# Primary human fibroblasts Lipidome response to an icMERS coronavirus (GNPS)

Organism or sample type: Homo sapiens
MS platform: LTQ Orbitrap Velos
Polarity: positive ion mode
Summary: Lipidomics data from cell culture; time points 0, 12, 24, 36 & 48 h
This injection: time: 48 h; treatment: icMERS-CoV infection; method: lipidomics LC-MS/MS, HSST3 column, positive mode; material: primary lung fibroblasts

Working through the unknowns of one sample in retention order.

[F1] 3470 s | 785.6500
767.8020	15
726.6501	13	C44H89NO4P+ (CHNO2 lost)
725.7231	2
184.9090	4
184.0976	100	C9H14NO3+
Annotation: Likely the lipid SM 40:2;O2 (C45H89N2O6P, [M+H]+).

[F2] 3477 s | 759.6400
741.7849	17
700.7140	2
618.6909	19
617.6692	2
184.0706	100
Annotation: Best ion formula, uncertain: C43H88N2O6P+. A better scan would help confirm this.

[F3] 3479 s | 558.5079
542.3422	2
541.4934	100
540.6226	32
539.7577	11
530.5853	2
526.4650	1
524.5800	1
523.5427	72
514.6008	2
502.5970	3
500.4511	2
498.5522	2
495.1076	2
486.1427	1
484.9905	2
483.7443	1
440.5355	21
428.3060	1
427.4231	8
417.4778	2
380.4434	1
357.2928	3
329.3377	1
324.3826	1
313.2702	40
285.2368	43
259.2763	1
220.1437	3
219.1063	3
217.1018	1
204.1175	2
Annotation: Best ion formula, uncertain: C33H68NO5+. Much of the strong signal is not assigned to this ion.
